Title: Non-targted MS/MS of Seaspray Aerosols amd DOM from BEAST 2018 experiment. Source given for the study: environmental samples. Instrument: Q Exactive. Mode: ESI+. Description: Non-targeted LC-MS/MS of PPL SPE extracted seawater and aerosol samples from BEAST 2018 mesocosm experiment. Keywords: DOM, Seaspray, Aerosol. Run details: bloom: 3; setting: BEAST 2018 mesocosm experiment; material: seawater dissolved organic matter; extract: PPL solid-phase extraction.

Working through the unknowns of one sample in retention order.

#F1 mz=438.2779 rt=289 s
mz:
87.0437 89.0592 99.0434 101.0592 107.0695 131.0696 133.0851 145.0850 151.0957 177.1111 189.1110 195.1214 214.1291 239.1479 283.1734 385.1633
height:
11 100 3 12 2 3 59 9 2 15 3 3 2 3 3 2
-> By mass alone: 145.0850 C7H13O3+, 133.0851 C6H13O3+, 101.0592 C5H9O2+, 89.0592 C4H9O2+, 87.0437 C4H7O2+. Ranked ion formulas (unconfirmed): C19H40N3O8+, score 0.37. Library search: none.

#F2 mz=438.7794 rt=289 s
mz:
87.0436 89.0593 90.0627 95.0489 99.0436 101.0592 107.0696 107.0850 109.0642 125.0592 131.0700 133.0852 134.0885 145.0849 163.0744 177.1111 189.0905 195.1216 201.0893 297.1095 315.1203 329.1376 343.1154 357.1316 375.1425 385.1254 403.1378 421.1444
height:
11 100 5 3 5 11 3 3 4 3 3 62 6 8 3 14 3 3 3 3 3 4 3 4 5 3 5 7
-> By mass alone: 145.0849 C7H13O3+, 133.0852 C6H13O3+, 101.0592 C5H9O2+, 99.0436 C5H7O2+, 89.0593 C4H9O2+, 87.0436 C4H7O2+. Formula: undetermined. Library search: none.

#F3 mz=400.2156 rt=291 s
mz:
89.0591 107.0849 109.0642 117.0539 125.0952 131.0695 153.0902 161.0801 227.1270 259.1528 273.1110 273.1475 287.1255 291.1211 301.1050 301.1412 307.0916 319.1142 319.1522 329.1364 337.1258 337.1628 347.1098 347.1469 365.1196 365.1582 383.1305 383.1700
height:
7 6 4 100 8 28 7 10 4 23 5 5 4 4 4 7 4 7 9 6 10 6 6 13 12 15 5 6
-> [M+NH4]+ of C16H30O10; a weak lead is COC(=O)COCCOCCOCCOCCOCCOCC(=O)OC or something close to it. Class: Carboxylic acids and derivatives. Confidence 0.50.
Possible structures for C16H30O10 [M+NH4]+ (probability): COC(=O)COCCOCCOCCOCCOCCOCC(=O)OC, p=0.07 | O=C(O)CCOCCOCCOCCOCCOCCOCCC(=O)O, p=0.07 | something else, p=0.86
Peak formulas, by exact mass: m/z 259.1528 C13H23O5+ (loss of C3H11NO5) | m/z 161.0801 C7H13O4+ | m/z 153.0902 C9H13O2+ | m/z 131.0695 C6H11O3+ | m/z 125.0952 C8H13O+ | m/z 117.0539 C5H9O3+ | m/z 109.0642 C7H9O+ | m/z 107.0849 C8H11+ | m/z 89.0591 C4H9O2+

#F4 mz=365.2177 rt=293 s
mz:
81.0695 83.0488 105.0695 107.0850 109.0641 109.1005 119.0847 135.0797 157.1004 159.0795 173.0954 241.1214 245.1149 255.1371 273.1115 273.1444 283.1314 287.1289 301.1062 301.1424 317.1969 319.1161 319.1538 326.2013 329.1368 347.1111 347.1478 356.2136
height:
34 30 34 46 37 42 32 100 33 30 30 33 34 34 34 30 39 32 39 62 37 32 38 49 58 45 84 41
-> Likely calcium adduct ion: CaC14H35N3O5+. Confidence 0.62.

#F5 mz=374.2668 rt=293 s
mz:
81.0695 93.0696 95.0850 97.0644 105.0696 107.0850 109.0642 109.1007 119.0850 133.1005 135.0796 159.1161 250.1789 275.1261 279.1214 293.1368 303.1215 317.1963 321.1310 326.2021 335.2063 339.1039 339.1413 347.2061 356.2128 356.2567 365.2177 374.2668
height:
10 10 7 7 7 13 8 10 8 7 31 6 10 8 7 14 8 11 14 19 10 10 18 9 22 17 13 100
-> C23H36NO3+; most likely C23H35NO3 as [M+H]+. No structure assigned. Confidence 0.82.
Peak formulas, by exact mass: m/z 374.2668 precursor | m/z 356.2567 C23H34NO2+ (loss of H2O) | m/z 317.1963 C19H27NO3+• | m/z 250.1789 C15H24NO2+ (loss of C8H12O) | m/z 159.1161 C12H15+ | m/z 135.0796 C9H11O+ | m/z 133.1005 C10H13+ | m/z 119.0850 C9H11+ | m/z 109.1007 C8H13+ | m/z 109.0642 C7H9O+ | m/z 107.0850 C8H11+ | m/z 105.0696 C8H9+ | m/z 97.0644 C6H9O+ | m/z 95.0850 C7H11+ | m/z 93.0696 C7H9+ | m/z 81.0695 C6H9+

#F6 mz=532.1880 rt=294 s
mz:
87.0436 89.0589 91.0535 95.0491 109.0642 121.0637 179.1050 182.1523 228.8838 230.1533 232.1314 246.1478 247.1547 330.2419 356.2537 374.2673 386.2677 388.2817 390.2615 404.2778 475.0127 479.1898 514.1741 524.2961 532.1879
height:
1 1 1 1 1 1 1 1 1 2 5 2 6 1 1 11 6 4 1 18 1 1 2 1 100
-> By mass alone: 121.0637 C8H9O+, 109.0642 C7H9O+, 91.0535 C7H7+, 89.0589 C4H9O2+, 87.0436 C4H7O2+. Formula: undetermined. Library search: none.

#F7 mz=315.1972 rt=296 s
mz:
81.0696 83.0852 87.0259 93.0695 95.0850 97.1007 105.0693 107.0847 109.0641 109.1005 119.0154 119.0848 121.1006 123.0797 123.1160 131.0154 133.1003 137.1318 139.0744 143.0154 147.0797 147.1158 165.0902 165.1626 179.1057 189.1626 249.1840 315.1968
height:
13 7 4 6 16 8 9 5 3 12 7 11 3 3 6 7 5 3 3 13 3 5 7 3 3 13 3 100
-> By mass alone: 165.1626 C12H21+, 139.0744 C8H11O2+, 137.1318 C10H17+, 123.1160 C9H15+, 123.0797 C8H11O+, 121.1006 C9H13+, 109.1005 C8H13+, 109.0641 C7H9O+, 107.0847 C8H11+, 105.0693 C8H9+, 97.1007 C7H13+, 95.0850 C7H11+, 93.0695 C7H9+, 83.0852 C6H11+, 81.0696 C6H9+. Ranked ion formulas (unconfirmed): C17H31O3S+, score 0.33. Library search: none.

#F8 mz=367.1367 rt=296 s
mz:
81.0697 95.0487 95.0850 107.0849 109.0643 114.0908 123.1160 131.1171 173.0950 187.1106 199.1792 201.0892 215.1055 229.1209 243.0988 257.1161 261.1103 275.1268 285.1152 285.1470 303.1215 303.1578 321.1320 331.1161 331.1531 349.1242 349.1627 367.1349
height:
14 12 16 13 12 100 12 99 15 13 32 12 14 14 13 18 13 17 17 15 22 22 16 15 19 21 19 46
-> The ion is C18H23O8+. A better scan would help confirm this.
